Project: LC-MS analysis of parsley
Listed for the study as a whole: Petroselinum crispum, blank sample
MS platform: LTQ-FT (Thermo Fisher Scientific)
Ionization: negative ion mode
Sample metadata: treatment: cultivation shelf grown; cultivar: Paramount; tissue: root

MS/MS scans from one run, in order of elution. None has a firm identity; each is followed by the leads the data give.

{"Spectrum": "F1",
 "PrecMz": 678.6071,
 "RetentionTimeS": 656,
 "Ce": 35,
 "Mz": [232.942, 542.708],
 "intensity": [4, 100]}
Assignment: Reads as inorganic or metal-containing ion. (p = 0.65)

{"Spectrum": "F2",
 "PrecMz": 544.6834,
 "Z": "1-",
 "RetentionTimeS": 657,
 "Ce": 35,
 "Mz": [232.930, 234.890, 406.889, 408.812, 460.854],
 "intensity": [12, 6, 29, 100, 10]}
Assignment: Reads as inorganic or metal-containing ion. (p = 0.65)

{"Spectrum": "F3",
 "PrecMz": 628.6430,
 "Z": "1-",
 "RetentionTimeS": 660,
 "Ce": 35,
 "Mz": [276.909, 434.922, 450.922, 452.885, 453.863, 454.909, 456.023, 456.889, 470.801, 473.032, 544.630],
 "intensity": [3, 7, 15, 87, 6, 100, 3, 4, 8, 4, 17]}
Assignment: Reads as inorganic or metal-containing ion. (p = 0.65)

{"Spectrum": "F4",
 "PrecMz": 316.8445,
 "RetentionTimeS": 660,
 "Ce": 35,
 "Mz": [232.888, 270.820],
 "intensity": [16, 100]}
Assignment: Reads as inorganic or metal-containing ion. (p = 0.80)

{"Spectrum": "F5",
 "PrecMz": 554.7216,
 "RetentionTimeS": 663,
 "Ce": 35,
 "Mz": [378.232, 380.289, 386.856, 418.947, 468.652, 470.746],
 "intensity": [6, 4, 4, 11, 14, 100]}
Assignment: Reads as inorganic or metal-containing ion. (p = 0.65)

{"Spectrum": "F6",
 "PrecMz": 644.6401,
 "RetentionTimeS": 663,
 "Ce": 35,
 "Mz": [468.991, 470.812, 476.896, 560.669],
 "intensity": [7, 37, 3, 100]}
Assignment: Reads as inorganic or metal-containing ion. (p = 0.65)

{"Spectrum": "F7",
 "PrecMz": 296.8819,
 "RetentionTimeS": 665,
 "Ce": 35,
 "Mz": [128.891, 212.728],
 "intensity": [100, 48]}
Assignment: Reads as inorganic or metal-containing ion. This scan alone may not settle the call. (p = 0.78)

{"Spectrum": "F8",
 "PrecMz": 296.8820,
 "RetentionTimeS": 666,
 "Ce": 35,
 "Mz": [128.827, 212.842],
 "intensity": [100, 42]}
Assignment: Reads as inorganic or metal-containing ion. This scan alone may not settle the call. (p = 0.78)

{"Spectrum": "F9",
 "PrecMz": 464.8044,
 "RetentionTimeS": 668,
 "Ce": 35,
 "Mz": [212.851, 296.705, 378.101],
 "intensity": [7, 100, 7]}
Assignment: Reads as inorganic or metal-containing ion. (p = 0.65)

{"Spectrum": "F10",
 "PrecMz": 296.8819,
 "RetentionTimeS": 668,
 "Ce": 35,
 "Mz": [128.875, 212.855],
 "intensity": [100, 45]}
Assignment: Reads as inorganic or metal-containing ion. (p = 0.80)

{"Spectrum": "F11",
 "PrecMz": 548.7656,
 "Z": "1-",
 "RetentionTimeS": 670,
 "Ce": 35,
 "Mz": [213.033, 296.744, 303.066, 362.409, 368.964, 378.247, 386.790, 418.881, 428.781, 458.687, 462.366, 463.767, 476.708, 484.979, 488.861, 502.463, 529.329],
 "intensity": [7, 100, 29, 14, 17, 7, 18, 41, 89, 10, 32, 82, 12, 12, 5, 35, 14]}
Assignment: Reads as inorganic or metal-containing ion. (p = 0.65)

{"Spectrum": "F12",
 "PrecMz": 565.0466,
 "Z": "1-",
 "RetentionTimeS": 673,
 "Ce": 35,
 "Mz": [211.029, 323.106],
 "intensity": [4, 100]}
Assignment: Tentative composition C15H23N2O17P2-. This scan alone may not settle the call. (p = 0.77).
Possible structures for C15H24N2O17P2 [M-H]- (probability): 0.34 Uridine diphosphate glucose, O=c1nc(O)ccn1C1OC(COP(=O)(O)OP(=O)(O)OC2OC(CO)C(O)C(O)C2O)C(O)C1O | 0.66 something else

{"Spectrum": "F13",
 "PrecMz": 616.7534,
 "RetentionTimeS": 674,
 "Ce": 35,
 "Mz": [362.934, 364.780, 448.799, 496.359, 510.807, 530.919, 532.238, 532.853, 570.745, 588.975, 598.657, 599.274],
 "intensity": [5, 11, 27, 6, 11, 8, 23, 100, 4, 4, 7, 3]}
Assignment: Reads as inorganic or metal-containing ion. (p = 0.65)

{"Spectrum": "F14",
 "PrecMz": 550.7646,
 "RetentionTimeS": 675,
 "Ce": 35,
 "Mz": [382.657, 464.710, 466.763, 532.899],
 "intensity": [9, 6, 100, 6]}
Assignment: Reads as inorganic or metal-containing ion. (p = 0.65)

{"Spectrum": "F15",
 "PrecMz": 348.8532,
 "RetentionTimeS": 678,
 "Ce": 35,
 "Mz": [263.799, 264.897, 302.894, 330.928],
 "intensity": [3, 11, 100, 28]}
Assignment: Reads as inorganic or metal-containing ion. (p = 0.65)

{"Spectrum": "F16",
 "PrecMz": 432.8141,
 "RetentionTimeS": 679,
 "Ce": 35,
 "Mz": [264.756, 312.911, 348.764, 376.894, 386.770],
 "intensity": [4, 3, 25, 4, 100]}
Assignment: Reads as inorganic or metal-containing ion. (p = 0.65)
